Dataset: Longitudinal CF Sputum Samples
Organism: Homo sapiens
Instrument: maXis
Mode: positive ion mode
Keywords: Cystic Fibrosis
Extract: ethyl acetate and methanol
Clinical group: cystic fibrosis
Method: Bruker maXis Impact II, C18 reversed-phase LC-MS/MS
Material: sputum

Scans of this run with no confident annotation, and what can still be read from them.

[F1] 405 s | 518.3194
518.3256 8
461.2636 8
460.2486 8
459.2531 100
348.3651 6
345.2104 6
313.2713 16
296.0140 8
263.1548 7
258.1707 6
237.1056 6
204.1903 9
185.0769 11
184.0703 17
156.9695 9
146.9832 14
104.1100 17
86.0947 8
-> The ion is C24H50NNaO7P+. A better scan would help confirm this. Much of the strong signal is not assigned to this ion.

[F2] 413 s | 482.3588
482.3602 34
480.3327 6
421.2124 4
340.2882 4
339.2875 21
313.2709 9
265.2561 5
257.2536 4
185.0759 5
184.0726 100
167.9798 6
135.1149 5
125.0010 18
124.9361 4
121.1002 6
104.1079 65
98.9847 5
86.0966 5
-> Likely the lipid LPC O-16:0 (C24H52NO6P, [M+H]+).
Assigned peaks: 86.0966: C5H12N+ | 98.9847: H4O4P+ | 104.1079: C5H14NO+ | 121.1002: C9H13+ | 125.0010: C2H6O4P+ | 313.2709: C19H37O3+ loss of C5H16NO3P | 339.2875: C21H39O3+ loss of C3H14NO3P | 482.3602: C24H53NO6P+ (precursor)

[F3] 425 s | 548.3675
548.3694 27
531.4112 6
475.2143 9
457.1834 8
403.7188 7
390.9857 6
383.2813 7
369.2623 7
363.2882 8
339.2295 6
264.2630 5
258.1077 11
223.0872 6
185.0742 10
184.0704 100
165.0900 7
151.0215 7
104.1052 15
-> The ion is C28H55NO7P+.

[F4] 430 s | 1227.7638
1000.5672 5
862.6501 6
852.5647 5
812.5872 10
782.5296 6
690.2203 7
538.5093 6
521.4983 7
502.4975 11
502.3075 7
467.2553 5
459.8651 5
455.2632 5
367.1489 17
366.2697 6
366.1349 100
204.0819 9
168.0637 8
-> Ion C60H111N2O23+, likely [M+H]+ of C60H110N2O23; structure open. A better scan would help confirm this.
Candidates for C60H110N2O23 [M+H]+, with the chance of each: Gb4Cer d18:1/16:0, CCCCCCCCCCCCCC=CC(O)C(COC1OC(CO)C(OC2OC(CO)C(OC3OC(CO)C(O)C(OC4OC(CO)C(O)C(O)C4NC(C)=O)C3O)C(O)C2O)C(O)C1O)NC(=O)CCCCCCCCCCCCCCC 0.10 | GA1 d18:1/16:0, CCCCCCCCCCCCCC=CC(O)C(COC1OC(CO)C(OC2OC(CO)C(OC3OC(CO)C(O)C(OC4OC(CO)C(O)C(O)C4O)C3NC(C)=O)C(O)C2O)C(O)C1O)NC(=O)CCCCCCCCCCCCCCC 0.08 | GA1 d20:1/14:0, CCCCCCCCCCCCCCCC=CC(O)C(COC1OC(CO)C(OC2OC(CO)C(OC3OC(CO)C(O)C(OC4OC(CO)C(O)C(O)C4O)C3NC(C)=O)C(O)C2O)C(O)C1O)NC(=O)CCCCCCCCCCCCC 0.04 | Gb4Cer d18:0/16:1, CCCCCCC=CCCCCCCCC(=O)NC(COC1OC(CO)C(OC2OC(CO)C(OC3OC(CO)C(O)C(OC4OC(CO)C(O)C(O)C4NC(C)=O)C3O)C(O)C2O)C(O)C1O)C(O)CCCCCCCCCCCCCCC 0.03 | GA1 d20:0/14:1, CCCCC=CCCCCCCCC(=O)NC(COC1OC(CO)C(OC2OC(CO)C(OC3OC(CO)C(O)C(OC4OC(CO)C(O)C(O)C4O)C3NC(C)=O)C(O)C2O)C(O)C1O)C(O)CCCCCCCCCCCCCCCCC 0.03 | none of these 0.72
Assigned peaks: 168.0637: C8H10NO3+ | 204.0819: C15H10N+ | 455.2632: C24H39O8+ | 502.3075: C36H40NO+ | 502.4975: C34H64NO+ | 782.5296: C39H76NO14+ | 812.5872: C45H82NO11+ | 852.5647: C43H82NO15+ | 1000.5672: C47H86NO21+

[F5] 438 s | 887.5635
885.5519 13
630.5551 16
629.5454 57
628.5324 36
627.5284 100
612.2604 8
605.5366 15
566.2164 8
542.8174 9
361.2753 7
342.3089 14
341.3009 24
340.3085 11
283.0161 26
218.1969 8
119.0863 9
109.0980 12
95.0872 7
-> Likely the lipid PI 38:4 (C47H83O13P, [M+H]+).
Assigned peaks: 119.0863: C9H11+ | 283.0161: C15H8O4P+ | 341.3009: C21H41O3+ | 361.2753: C23H37O3+

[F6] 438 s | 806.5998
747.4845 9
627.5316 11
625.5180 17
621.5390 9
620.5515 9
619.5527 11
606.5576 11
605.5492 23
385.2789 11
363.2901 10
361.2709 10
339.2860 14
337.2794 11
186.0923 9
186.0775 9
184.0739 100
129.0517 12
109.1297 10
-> Best ion formula, uncertain: C47H85NO7P+. A better scan would help confirm this.
Assigned peaks: 186.0923: C12H12NO+ | 339.2860: C21H39O3+ | 361.2709: C23H37O3+ | 363.2901: C23H39O3+ | 605.5492: C39H73O4+ | 627.5316: C41H71O4+ loss of C6H14NO3P

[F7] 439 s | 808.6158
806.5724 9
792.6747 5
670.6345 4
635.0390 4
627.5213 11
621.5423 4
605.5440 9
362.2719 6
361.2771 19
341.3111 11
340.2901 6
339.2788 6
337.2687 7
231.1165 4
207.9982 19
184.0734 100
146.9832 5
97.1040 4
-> Best ion formula, uncertain: C47H87NO7P+.
Assigned peaks: 146.9832: C4H4O4P+ | 207.9982: C5H7NO6P+ | 231.1165: C18H15+

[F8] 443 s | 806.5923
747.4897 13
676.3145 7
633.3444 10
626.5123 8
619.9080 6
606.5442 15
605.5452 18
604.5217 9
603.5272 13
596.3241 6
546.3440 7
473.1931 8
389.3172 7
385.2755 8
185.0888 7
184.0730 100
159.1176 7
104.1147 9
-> Best ion formula, uncertain: C43H85NO10P+. A better scan would help confirm this.
Assigned peaks: 159.1176: C12H15+ | 606.5442: C38H72NO4+

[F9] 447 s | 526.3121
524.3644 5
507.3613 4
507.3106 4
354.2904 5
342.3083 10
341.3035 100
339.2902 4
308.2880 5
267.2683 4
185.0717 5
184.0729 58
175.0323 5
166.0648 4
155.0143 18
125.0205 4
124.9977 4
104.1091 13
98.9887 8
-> Tentatively the lipid LPS 18:0 (C24H48NO9P, [M+H]+). A better scan would help confirm this.
Assigned peaks: 341.3035: C21H41O3+ loss of C3H8NO6P

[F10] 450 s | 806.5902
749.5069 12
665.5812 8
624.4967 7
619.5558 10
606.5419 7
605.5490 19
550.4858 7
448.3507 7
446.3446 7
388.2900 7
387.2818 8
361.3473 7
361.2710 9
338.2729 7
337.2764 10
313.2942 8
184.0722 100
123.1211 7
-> Tentatively the lipid PS 37:0 (C43H84NO10P, [M+H]+).
Assigned peaks: 361.2710: C23H37O3+ | 361.3473: C25H45O+ | 446.3446: C24H48NO6+ | 448.3507: C24H51NO4P+ | 605.5490: C39H73O4+ | 606.5419: C38H72NO4+ | 665.5812: C38H82O6P+ loss of C5H3NO4

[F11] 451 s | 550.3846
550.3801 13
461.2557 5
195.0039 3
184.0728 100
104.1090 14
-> Likely the lipid LPC 20:1 (C28H56NO7P, [M+H]+).

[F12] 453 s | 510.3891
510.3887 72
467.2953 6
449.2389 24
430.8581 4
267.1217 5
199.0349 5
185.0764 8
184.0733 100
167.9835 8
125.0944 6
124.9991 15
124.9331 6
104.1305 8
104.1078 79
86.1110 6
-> Likely the lipid LPC O-18:0 (C26H56NO6P, [M+H]+).
Assigned peaks: 104.1078: C5H14NO+ | 124.9991: C2H6O4P+ | 125.0944: C8H13O+ | 199.0349: C5H12O6P+ | 510.3887: C26H57NO6P+ (precursor)

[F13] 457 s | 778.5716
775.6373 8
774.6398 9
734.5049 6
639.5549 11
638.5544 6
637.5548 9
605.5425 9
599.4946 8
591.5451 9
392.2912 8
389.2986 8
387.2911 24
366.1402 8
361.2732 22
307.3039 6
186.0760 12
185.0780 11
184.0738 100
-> Best ion formula, uncertain: C45H81NO7P+. Likely class: Glycerophospholipids.
Assigned peaks: 361.2732: C23H37O3+ | 637.5548: C43H73O3+ loss of C2H8NO4P | 734.5049: C42H73NO7P+ loss of C3H8

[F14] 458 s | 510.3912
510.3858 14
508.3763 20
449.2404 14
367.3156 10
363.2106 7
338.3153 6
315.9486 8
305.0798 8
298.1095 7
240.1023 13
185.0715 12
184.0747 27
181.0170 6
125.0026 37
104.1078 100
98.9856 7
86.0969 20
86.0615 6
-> Tentatively the lipid LPC O-18:0 (C26H56NO6P, [M+H]+).
Assigned peaks: 86.0969: C5H12N+ | 104.1078: C5H14NO+ | 510.3858: C26H57NO6P+ (precursor)

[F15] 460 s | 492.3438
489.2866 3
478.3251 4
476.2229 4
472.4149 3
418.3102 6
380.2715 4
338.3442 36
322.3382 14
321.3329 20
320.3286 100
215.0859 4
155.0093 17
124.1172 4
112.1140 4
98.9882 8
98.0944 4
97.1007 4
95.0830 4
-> Tentatively the lipid LPE O-20:2 (C25H50NO6P, [M+H]+). A better scan would help confirm this.
Assigned peaks: 155.0093: C3H8O5P+ | 320.3286: C22H42N+ loss of C3H9O6P | 418.3102: C22H45NO4P+ loss of C3H6O2 | 478.3251: C24H49NO6P+ loss of CH2

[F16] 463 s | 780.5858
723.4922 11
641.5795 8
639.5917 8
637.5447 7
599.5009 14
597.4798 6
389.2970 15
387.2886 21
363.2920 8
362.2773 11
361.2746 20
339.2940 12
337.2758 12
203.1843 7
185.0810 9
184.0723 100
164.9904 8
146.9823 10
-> Best ion formula, uncertain: C45H83NO7P+.
Assigned peaks: 185.0810: C9H13O4+ | 361.2746: C23H37O3+ | 387.2886: C25H39O3+ | 597.4798: C32H70O7P+ loss of C13H13N | 599.5009: C39H67O4+ loss of C6H16NO3P

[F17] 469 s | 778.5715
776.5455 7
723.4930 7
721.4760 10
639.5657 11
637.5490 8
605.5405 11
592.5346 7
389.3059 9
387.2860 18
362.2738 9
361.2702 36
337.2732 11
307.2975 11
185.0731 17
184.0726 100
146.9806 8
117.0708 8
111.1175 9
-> Best ion formula, uncertain: C45H81NO7P+. Likely class: Glycerophospholipids.
Assigned peaks: 111.1175: C8H15+ | 117.0708: C9H9+ | 307.2975: C21H39O+ | 337.2732: C21H37O3+ | 361.2702: C23H37O3+ | 387.2860: C25H39O3+ | 389.3059: C25H41O3+

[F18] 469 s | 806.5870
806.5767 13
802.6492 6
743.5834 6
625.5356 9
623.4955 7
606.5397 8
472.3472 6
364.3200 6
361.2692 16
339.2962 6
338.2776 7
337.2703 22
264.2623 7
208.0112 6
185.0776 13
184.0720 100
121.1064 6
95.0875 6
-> Tentatively the lipid PS 37:0 (C43H84NO10P, [M+H]+).
Assigned peaks: 337.2703: C21H37O3+ | 364.3200: C23H42NO2+

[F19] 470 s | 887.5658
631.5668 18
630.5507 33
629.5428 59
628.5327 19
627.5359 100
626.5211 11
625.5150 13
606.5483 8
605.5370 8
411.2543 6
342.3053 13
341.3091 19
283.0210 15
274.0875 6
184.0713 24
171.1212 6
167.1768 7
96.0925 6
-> Tentatively the lipid PI 38:4 (C47H83O13P, [M+H]+).
Assigned peaks: 627.5359: C41H71O4+ | 631.5668: C41H75O4+

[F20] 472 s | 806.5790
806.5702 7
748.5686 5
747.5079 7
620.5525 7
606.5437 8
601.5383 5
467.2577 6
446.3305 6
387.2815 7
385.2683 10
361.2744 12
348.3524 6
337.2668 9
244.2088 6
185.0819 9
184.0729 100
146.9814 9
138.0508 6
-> Best ion formula, uncertain: C45H86KNO6P+. This ion alone may not settle the call.
Assigned peaks: 361.2744: C23H37O3+ | 747.5079: C42H77KO6P+ loss of C3H9N | 748.5686: C43H84KNO4P+ loss of C2H2O2

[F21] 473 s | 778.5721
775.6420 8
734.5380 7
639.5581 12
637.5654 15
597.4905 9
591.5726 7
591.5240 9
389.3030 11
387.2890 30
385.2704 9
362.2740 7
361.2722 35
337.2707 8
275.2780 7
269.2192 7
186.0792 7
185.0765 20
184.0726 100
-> Ion C45H81NO7P+, likely [M+H]+ of C45H80NO7P; structure open.
Assigned peaks: 337.2707: C21H37O3+ | 361.2722: C23H37O3+ | 387.2890: C25H39O3+ | 389.3030: C25H41O3+ | 591.5726: C39H75O3+ loss of C6H6NO4P | 597.4905: C39H65O4+ loss of C6H16NO3P | 637.5654: C40H78O3P+ loss of C5H3NO4

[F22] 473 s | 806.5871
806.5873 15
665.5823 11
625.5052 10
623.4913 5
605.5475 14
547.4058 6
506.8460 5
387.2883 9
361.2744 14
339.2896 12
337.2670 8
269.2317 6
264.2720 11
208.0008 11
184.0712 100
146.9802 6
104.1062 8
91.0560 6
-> Tentatively the lipid PC 35:1;O2 (C43H84NO10P, [M+H]+).
Assigned peaks: 104.1062: C5H14NO+ | 339.2896: C21H39O3+ | 361.2744: C23H37O3+ | 387.2883: C25H39O3+ | 605.5475: C39H73O4+ | 623.4913: C37H67O7+ loss of C6H18NO3P | 665.5823: C38H82O6P+ loss of C5H3NO4 | 806.5873: C43H85NO10P+ (precursor)

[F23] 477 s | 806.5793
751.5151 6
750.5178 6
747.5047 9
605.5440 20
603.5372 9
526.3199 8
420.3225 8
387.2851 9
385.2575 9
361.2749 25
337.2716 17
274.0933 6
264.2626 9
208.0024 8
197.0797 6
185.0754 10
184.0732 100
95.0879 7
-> Best ion formula, uncertain: C45H86KNO6P+. This ion alone may not settle the call.
Assigned peaks: 337.2716: C21H37O3+ | 361.2749: C23H37O3+ | 387.2851: C25H39O3+ | 747.5047: C42H77KO6P+ loss of C3H9N | 750.5178: C41H78KNO6P+ loss of C4H8

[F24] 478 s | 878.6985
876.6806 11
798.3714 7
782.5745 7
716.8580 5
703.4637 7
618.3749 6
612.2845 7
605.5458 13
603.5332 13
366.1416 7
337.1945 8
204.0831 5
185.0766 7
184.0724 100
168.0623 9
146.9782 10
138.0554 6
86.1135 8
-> Ion C52H97NO7P+, likely [M+H]+ of C52H96NO7P; structure open. Likely class: Glycerophospholipids.
Assigned peaks: 138.0554: C7H8NO2+ | 603.5332: C39H71O4+

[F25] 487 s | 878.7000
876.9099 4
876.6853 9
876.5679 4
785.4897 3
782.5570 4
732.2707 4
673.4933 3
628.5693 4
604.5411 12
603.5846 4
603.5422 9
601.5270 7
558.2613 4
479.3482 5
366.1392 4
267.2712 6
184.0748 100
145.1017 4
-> Tentatively the lipid PC O-44:5 (C52H96NO7P, [M+H]+).
Assigned peaks: 601.5270: C36H74O4P+ | 604.5411: C35H75NO4P+
